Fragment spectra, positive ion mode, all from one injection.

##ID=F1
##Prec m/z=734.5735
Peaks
57.961 : 9%
95.085 : 9% <C7H11+>
171.064 : 8% <C8H11O4+>
184.072 : 100%
185.078 : 8%
191.119 : 9%
221.145 : 8%
235.194 : 9%
340.291 : 8%
342.312 : 9%
455.328 : 16%
546.361 : 9%
592.562 : 11% <C38H74NO3+>
734.573 : 11% <precursor>
Interpretation: Tentatively the lipid PC 32:0 (C40H80NO8P, [M+H]+). (p = 0.55). Eluted at 7.3 min.

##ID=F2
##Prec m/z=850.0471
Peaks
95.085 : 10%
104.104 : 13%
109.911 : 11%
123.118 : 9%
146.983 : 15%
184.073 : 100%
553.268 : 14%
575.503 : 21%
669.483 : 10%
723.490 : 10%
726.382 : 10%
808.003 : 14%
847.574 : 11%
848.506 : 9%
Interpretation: Neutral losses: C3H6 to 808.003. By mass alone: 123.118 C9H15+. No formula scored well. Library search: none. Eluted at 8.9 min.

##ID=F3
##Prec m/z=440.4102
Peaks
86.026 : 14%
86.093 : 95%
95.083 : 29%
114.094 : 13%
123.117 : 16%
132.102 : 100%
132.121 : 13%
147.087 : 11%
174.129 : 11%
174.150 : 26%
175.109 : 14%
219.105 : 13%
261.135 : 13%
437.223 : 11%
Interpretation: Ion C27H54NO3+, likely [M+H]+ of C27H53NO3; structure open. Much of the strong signal is not assigned to this ion. Eluted at 10.5 min.

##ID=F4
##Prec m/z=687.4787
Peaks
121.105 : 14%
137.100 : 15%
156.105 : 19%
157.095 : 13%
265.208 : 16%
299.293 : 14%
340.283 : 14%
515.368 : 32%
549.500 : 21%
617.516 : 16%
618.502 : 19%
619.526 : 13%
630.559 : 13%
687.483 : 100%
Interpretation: Tentative composition C37H69NO8P+. What was isolated is the M+1 isotope of that ion. Eluted at 10.6 min.

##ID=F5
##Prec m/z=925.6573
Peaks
87.043 : 9% <C4H7O2+>
130.096 : 8%
184.070 : 8%
185.075 : 7%
246.930 : 7%
351.203 : 10%
462.326 : 14%
463.334 : 100%
464.336 : 36%
465.333 : 13% <C31H45O3+>
642.516 : 8% <C39H68N3O4+>
745.461 : 7% <C47H61N4O4+>
922.012 : 40%
923.019 : 14%
Interpretation: Tentative composition C60H85N4O4+. Another ion of the same compound would help confirm this. (p = 0.56). Eluted at 11.3 min.

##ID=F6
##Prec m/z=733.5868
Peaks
97.097 : 7%
127.115 : 7%
184.072 : 100%
185.076 : 14%
240.004 : 8%
287.698 : 7%
339.287 : 30% <C21H39O3+>
340.291 : 10%
341.307 : 8%
589.512 : 9%
589.555 : 14%
591.500 : 11%
591.561 : 8%
731.593 : 10%
Interpretation: Tentatively the lipid PC O-32:2 (C40H78NO7P, [M+NH4]+). (p = 0.58). Eluted at 13.3 min.

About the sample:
Species named by the depositors: Homo sapiens
MS platform: maXis
Preparation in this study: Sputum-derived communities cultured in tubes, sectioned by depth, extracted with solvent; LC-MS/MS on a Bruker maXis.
Sample: material: sputum culture section; treatment: tobramycin
Title: 3D WinCF Tubes
Repository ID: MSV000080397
